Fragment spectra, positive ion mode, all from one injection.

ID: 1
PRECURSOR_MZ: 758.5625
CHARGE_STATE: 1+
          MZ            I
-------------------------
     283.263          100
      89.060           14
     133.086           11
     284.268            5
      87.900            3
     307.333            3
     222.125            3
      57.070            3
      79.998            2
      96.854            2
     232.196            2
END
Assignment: Main product ions: 283.263 C18H35O2+, 133.086 C6H13O3+, 89.060 C4H9O2+. Likely CCCCCCCCCCCCCCCC(=O)OCCOCCOCCOCCOCCOCCOCCOCCOCCOCCOCCO or a close isomer (C38H76O13, [M+NH4]+). Confidence 0.71. Elutes at 8.1 min.
Possible structures for C38H76O13 [M+NH4]+ (probability): CCCCCCCCCCCCCCCC(=O)OCCOCCOCCOCCOCCOCCOCCOCCOCCOCCOCCO 0.71; something else 0.29

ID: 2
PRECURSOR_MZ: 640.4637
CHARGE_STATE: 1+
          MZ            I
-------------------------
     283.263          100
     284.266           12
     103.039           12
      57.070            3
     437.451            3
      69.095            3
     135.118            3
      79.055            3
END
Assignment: Tentatively CCCCCCCCCCCCCCCC(=O)OCCOCCOCCOCCOCCOCCOCCOCC(=O)O or a related isomer (C32H62O11, [M+NH4]+). Confidence 0.67. Elutes at 8.1 min.
Possible structures for C32H62O11 [M+NH4]+ (probability): CCCCCCCCCCCCCCCC(=O)OCCOCCOCCOCCOCCOCCOCCOCC(=O)O 0.67; something else 0.33

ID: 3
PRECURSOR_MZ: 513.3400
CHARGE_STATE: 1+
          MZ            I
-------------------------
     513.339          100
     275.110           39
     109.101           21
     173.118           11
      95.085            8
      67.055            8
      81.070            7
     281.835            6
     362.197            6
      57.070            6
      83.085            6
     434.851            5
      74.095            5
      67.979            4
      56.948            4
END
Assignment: Tentatively CCCCCCCCCCCCCCCC(=O)OCCOCCOCCOCCOCC(=O)O or a related isomer (C26H50O8, [M+Na]+). This scan alone may not settle the call. Confidence 0.64. Elutes at 8.1 min.
Possible structures for C26H50O8 [M+Na]+ (probability): CCCCCCCCCCCCCCCC(=O)OCCOCCOCCOCCOCC(=O)O 0.64; something else 0.36

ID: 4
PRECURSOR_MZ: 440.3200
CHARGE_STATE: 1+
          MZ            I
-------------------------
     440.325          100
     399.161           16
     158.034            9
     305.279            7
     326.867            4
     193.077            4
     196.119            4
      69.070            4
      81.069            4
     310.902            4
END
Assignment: Fragments with one fitting formula: 81.069 C6H9+, 69.070 C5H9+. No formula scored well. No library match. Elutes at 8.2 min.

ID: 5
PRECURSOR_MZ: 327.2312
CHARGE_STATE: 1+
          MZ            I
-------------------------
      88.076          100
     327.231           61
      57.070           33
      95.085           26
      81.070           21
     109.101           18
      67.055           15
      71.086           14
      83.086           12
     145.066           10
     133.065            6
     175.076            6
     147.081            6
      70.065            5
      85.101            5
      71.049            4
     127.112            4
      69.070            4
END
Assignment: Tentative composition C22H31O2+. This scan alone may not settle the call. Confidence 0.90. Elutes at 8.2 min.
Possible structures for C22H32O3 [M+H-H2O]+ (probability): anacardic acid diene, CCCC=CCC=CCCCCCCCc1cccc(O)c1C(=O)O 0.31; something else 0.69

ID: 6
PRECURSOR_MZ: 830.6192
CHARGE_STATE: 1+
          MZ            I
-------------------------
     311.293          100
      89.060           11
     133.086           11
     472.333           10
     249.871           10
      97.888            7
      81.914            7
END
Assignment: Main product ions: 311.293 C20H39O2+, 133.086 C6H13O3+, 89.060 C4H9O2+. Likely CCCCCCCCCCCCCCCCCC(=O)OCCOCCOCCOCCOCCOCCOCCOCCOCCOCCOCCOCCO or a close isomer (C42H84O14, [M+NH4]+). Confidence 0.70. Elutes at 8.7 min.
Possible structures for C42H84O14 [M+NH4]+ (probability): CCCCCCCCCCCCCCCCCC(=O)OCCOCCOCCOCCOCCOCCOCCOCCOCCOCCOCCOCCO 0.70; something else 0.30

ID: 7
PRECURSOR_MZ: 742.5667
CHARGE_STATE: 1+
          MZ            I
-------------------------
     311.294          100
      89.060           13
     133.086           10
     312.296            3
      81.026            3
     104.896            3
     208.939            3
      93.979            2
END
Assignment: Fragment formulas: 311.294 C20H39O2+, 89.060 C4H9O2+. Tentatively CCCCCCCCCCCCCCCCCC(=O)OCCOCCOCCOCCOCCOCCOCCOCCOCCOCCO or a related isomer (C38H76O12, [M+NH4]+). Class: Fatty Acyls. Confidence 0.68. Elutes at 8.7 min.
Possible structures for C38H76O12 [M+NH4]+ (probability): CCCCCCCCCCCCCCCCCC(=O)OCCOCCOCCOCCOCCOCCOCCOCCOCCOCCO 0.68; something else 0.32

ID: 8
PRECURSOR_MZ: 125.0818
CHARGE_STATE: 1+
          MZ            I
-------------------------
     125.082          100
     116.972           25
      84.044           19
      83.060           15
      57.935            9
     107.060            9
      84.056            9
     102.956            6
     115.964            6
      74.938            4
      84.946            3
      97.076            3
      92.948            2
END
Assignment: Peaks explained: 84.056 C3H6N3+, 83.060 C4H7N2+. Tentative composition C5H9N4+. Elutes at 9.2 min.

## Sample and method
Species: Homo sapiens
Acquired on: Q Exactive
Study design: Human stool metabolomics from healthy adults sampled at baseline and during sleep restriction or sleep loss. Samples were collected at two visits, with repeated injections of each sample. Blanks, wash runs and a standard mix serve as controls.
Sample: time: visit 1; extract: ethanol-water (9:1); method: C18 reverse phase, positive mode, Q Exactive; treatment: baseline (normal sleep); material: stool
Title: ONR Primary - Stool
